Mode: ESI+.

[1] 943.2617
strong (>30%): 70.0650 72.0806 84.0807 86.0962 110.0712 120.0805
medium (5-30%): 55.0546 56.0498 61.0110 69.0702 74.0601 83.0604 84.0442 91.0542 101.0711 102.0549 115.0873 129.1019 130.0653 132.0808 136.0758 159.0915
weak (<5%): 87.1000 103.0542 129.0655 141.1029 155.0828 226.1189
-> Fragments with one fitting formula: 159.0915 C10H11N2+, 136.0758 C8H10NO+, 132.0808 C9H10N+, 130.0653 C9H8N+, 129.1019 C6H13N2O+, 120.0805 C8H10N+, 110.0712 C5H8N3+, 102.0549 C4H8NO2+, 101.0711 C4H9N2O+, 91.0542 C7H7+, 86.0962 C5H12N+, 84.0807 C5H10N+, 84.0442 C4H6NO+, 83.0604 C4H7N2+, 74.0601 C3H8NO+, 72.0806 C4H10N+, 70.0650 C4H8N+, 69.0702 C5H9+, 56.0498 C3H6N+, 55.0546 C4H7+. tR 5.1 min.

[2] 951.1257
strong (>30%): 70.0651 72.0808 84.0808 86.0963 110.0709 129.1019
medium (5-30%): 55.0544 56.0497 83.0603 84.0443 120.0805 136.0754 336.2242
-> Fragments with one fitting formula: 136.0754 C8H10NO+, 129.1019 C6H13N2O+, 120.0805 C8H10N+, 110.0709 C5H8N3+, 86.0963 C5H12N+, 84.0808 C5H10N+, 84.0443 C4H6NO+, 83.0603 C4H7N2+, 72.0808 C4H10N+, 70.0651 C4H8N+, 56.0497 C3H6N+, 55.0544 C4H7+. tR 5.1 min.

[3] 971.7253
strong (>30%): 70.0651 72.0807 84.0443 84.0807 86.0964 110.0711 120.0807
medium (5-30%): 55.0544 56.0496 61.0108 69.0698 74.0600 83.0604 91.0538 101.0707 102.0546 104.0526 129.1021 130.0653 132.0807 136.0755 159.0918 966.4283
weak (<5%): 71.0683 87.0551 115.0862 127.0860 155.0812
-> Fragments with one fitting formula: 159.0918 C10H11N2+, 136.0755 C8H10NO+, 132.0807 C9H10N+, 130.0653 C9H8N+, 129.1021 C6H13N2O+, 120.0807 C8H10N+, 110.0711 C5H8N3+, 102.0546 C4H8NO2+, 101.0707 C4H9N2O+, 91.0538 C7H7+, 86.0964 C5H12N+, 84.0807 C5H10N+, 84.0443 C4H6NO+, 83.0604 C4H7N2+, 74.0600 C3H8NO+, 72.0807 C4H10N+, 70.0651 C4H8N+, 69.0698 C5H9+, 56.0496 C3H6N+, 55.0544 C4H7+. tR 5.1 min.

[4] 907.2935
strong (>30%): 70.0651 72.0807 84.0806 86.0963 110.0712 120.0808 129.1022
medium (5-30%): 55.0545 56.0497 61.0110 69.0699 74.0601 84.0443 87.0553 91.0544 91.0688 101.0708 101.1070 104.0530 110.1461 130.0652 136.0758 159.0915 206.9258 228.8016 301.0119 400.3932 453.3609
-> Fragments with one fitting formula: 159.0915 C10H11N2+, 136.0758 C8H10NO+, 130.0652 C9H8N+, 129.1022 C6H13N2O+, 120.0808 C8H10N+, 110.0712 C5H8N3+, 101.1070 C5H13N2+, 101.0708 C4H9N2O+, 91.0544 C7H7+, 87.0553 C3H7N2O+, 86.0963 C5H12N+, 84.0806 C5H10N+, 84.0443 C4H6NO+, 74.0601 C3H8NO+, 72.0807 C4H10N+, 70.0651 C4H8N+, 69.0699 C5H9+, 56.0497 C3H6N+, 55.0545 C4H7+. tR 5.1 min.

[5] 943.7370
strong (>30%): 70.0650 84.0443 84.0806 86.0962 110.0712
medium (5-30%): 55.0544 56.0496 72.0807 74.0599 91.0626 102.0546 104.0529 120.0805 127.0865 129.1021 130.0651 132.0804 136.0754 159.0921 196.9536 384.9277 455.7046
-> Fragments with one fitting formula: 159.0921 C10H11N2+, 136.0754 C8H10NO+, 132.0804 C9H10N+, 130.0651 C9H8N+, 129.1021 C6H13N2O+, 127.0865 C6H11N2O+, 120.0805 C8H10N+, 110.0712 C5H8N3+, 102.0546 C4H8NO2+, 86.0962 C5H12N+, 84.0806 C5H10N+, 84.0443 C4H6NO+, 74.0599 C3H8NO+, 72.0807 C4H10N+, 70.0650 C4H8N+, 56.0496 C3H6N+, 55.0544 C4H7+. tR 5.1 min.

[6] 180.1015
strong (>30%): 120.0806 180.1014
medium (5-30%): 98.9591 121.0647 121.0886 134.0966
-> C10H14NO2+; most likely C10H13NO2 as [M+H]+. No structure assigned. Confidence 0.88. tR 5.2 min.
Fragment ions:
- 120.0806 C8H10N+ (C2H4O2 lost)
- 121.0647 C8H9O+ (C2H5NO lost)
- 121.0886 C8H11N+•
- 134.0966 C9H12N+ (CH2O2 lost)
- 180.1014 precursor

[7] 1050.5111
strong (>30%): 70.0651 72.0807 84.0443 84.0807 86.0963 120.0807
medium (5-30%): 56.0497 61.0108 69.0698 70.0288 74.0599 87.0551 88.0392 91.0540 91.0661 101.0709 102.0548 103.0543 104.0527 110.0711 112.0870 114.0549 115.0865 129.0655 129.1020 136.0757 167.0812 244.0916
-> Fragments with one fitting formula: 167.0812 C8H11N2O2+, 136.0757 C8H10NO+, 129.1020 C6H13N2O+, 129.0655 C5H9N2O2+, 120.0807 C8H10N+, 115.0865 C5H11N2O+, 114.0549 C5H8NO2+, 112.0870 C5H10N3+, 110.0711 C5H8N3+, 103.0543 C8H7+, 102.0548 C4H8NO2+, 101.0709 C4H9N2O+, 91.0540 C7H7+, 88.0392 C3H6NO2+, 87.0551 C3H7N2O+, 86.0963 C5H12N+, 84.0807 C5H10N+, 84.0443 C4H6NO+, 74.0599 C3H8NO+, 72.0807 C4H10N+, 70.0651 C4H8N+, 70.0288 C3H4NO+, 69.0698 C5H9+, 56.0497 C3H6N+. tR 5.2 min.

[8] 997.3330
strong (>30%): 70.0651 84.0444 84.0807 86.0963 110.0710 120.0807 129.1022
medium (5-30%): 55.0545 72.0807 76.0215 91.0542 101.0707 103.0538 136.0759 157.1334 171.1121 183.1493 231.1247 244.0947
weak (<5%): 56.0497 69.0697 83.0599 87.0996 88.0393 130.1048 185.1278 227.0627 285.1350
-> Fragments with one fitting formula: 157.1334 C8H17N2O+, 136.0759 C8H10NO+, 129.1022 C6H13N2O+, 120.0807 C8H10N+, 110.0710 C5H8N3+, 103.0538 C8H7+, 101.0707 C4H9N2O+, 91.0542 C7H7+, 86.0963 C5H12N+, 84.0807 C5H10N+, 84.0444 C4H6NO+, 72.0807 C4H10N+, 70.0651 C4H8N+, 55.0545 C4H7+. tR 6.2 min.

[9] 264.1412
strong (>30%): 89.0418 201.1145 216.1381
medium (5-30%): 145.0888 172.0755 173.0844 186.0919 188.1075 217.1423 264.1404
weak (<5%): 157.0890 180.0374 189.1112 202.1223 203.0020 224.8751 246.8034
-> Best ion formula, uncertain: C15H22NOS+. Confidence 0.68. tR 7.0 min.
Fragment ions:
- 89.0418 C4H9S+
- 172.0755 C11H10NO+ (C4H12S lost)
- 186.0919 C12H12NO+ (C3H10S lost)
- 188.1075 C12H14NO+ (C3H8S lost)
- 201.1145 C13H15NO+•
- 202.1223 C13H16NO+ (C2H6S lost)
- 216.1381 C14H18NO+ (CH4S lost)
- 264.1404 precursor

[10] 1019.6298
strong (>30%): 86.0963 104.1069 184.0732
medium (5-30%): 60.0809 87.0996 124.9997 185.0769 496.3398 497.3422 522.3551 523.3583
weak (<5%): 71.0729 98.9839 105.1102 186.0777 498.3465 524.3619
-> Fragments with one fitting formula: 104.1069 C5H14NO+, 86.0963 C5H12N+, 60.0809 C3H10N+. tR 7.6 min.

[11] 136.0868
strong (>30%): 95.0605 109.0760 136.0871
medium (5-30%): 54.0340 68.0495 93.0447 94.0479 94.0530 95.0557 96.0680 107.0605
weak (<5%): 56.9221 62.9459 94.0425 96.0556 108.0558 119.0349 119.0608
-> Ion formula C7H10N3+; adduct and structure open. A better scan would help confirm this. Confidence 0.98. tR 9.7 min.
Fragment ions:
- 54.0340 C3H4N+ (C4H6N2 lost)
- 68.0495 C4H6N+ (C3H4N2 lost)
- 93.0447 C5H5N2+ (C2H5N lost)
- 95.0605 C5H7N2+ (C2H3N lost)
- 96.0556 C4H6N3+ (C3H4 lost)
- 107.0605 C6H7N2+ (CH3N lost)
- 108.0558 C5H6N3+ (C2H4 lost)
- 109.0760 C6H9N2+ (HCN lost)
- 119.0608 C7H7N2+ (NH3 lost)
- 136.0871 precursor

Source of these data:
Organism: Mus musculus
Mass spectrometer: Q Exactive
Extract: 70% methanol
Material: cecum
Genotype: Baat knockout
Dataset: BAAT knockout mouse metabolome
